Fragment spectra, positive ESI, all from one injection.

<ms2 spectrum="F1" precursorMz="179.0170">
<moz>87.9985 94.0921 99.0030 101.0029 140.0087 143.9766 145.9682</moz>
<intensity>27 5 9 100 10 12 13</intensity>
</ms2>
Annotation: Ion formula probably C4H12NaO2S2+. A better scan would help confirm this. (p = 0.66). Retention time: 0.7 min.
Assigned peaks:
- 101.0029: C2H6NaOS+ loss of C2H6OS

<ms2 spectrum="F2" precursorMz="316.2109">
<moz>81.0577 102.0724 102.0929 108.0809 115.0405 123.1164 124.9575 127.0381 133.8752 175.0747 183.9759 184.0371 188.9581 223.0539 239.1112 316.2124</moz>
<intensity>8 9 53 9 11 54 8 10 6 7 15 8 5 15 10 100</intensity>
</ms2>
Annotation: Ion C16H30NO5+, likely [M+H]+ of C16H29NO5; structure open. A better scan would help confirm this. (p = 0.83). Retention time: 1.8 min.
Assigned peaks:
- 316.2124: C16H30NO5+ (precursor)
- 127.0381: C6H7O3+
- 123.1164: C9H15+
- 115.0405: C5H7O3+
- 108.0809: C7H10N+
- 102.0929: C5H12NO+
Chance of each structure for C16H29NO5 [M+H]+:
- COC(=O)CCC(=O)OCCN1C(C)(C)CC(O)CC1(C)C (0.09)
- CC1(C)CC(OC(=O)CCCC(=O)O)CC(C)(C)N1CCO (in silico) (0.03)
- none of these (0.88)

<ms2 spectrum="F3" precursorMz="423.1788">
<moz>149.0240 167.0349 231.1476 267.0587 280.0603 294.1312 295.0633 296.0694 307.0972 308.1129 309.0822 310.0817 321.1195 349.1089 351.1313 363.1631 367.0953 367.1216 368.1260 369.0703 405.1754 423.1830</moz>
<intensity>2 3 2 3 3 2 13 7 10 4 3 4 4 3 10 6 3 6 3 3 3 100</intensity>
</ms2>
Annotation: Ion C25H27O6+, likely [M+H]+ of C25H26O6; structure open. A better scan would help confirm this. (p = 0.70). Retention time: 3.1 min.
Assigned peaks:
- 423.1830: C25H27O6+ (precursor)
- 367.1216: C21H19O6+ loss of C4H8
- 363.1631: C23H23O4+ loss of C2H4O2
- 349.1089: C21H17O5+ loss of C4H10O
- 307.0972: C19H15O4+
- 295.0633: C17H11O5+
- 167.0349: C8H7O4+
- 149.0240: C8H5O3+

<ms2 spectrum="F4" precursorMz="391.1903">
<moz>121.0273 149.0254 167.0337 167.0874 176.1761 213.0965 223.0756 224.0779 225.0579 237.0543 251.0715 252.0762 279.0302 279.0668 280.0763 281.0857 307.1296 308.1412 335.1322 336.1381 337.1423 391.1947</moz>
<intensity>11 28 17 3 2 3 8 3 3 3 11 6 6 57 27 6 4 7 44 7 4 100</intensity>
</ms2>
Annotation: [M+H]+ of C25H26O4; probably Licoflavone B, CC(C)=CCc1cc(-c2cc(=O)c3cc(CC=C(C)C)c(O)cc3o2)ccc1O or a near isomer. (p = 0.79). Retention time: 3.8 min.
Assigned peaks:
- 391.1947: C25H27O4+ (precursor)
- 337.1423: C21H21O4+ loss of C4H6
- 307.1296: C20H19O3+ loss of C5H8O
- 279.0668: C17H11O4+
- 251.0715: C16H11O3+
- 237.0543: C15H9O3+
- 223.0756: C15H11O2+
- 167.0874: C13H11+
- 167.0337: C8H7O4+
- 121.0273: C7H5O2+
Chance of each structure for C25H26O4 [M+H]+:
- Licoflavone B, CC(C)=CCc1cc(-c2cc(=O)c3cc(CC=C(C)C)c(O)cc3o2)ccc1O (0.15)
- CC(C)=CCc1cc(-c2cc(=O)c3cc(O)c(CC=C(C)C)cc3o2)ccc1O (in silico) (0.07)
- CC(C)=CCc1cc2c(=O)cc(-c3ccc(O)cc3)oc2c(CC=C(C)C)c1O (0.07)
- CC(C)=CCc1cc(-c2cc(=O)c3ccc(O)c(CC=C(C)C)c3o2)ccc1O (0.06)
- none of these (0.65)

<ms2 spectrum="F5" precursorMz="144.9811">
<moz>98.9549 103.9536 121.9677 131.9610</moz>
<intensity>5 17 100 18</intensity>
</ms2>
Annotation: Likely inorganic or metal-containing ion. (p = 0.80). Retention time: 7.8 min.

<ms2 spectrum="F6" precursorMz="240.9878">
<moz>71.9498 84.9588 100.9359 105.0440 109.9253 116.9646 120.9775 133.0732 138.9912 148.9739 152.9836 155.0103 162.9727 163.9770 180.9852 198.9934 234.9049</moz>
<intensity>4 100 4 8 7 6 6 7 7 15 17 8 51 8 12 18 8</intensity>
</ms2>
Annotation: Likely inorganic or metal-containing ion. A better scan would help confirm this. (p = 0.78). Retention time: 7.9 min.

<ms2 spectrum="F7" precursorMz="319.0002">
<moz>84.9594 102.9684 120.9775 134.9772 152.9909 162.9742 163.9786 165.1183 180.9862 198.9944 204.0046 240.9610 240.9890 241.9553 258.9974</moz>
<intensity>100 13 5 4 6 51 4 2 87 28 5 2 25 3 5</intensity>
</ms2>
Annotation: Likely inorganic or metal-containing ion. (p = 0.80). Retention time: 8.0 min.

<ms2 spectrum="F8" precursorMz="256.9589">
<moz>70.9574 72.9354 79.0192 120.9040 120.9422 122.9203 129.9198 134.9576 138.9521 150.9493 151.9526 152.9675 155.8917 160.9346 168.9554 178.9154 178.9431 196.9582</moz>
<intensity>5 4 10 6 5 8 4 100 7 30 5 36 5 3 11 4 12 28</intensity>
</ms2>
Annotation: Likely inorganic or metal-containing ion. (p = 0.80). Retention time: 8.0 min.

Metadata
Mass spectrometer: Maxis II HD Bruker q-TOF
Preparation in this study: Pooled pure compounds per plate column, analysed by LC-ESI-MS/MS on a Maxis II HD Bruker q-TOF in positive mode with one LC method.
Sample metadata: run type: standard; material: 3-hydroxy-4-methoxy-2,3-dihydropyran-6-one
Project: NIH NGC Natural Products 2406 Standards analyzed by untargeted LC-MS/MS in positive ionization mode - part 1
Keywords: Natural Products, NIH, Standards, Spectral libraries, Pure compounds
Accession: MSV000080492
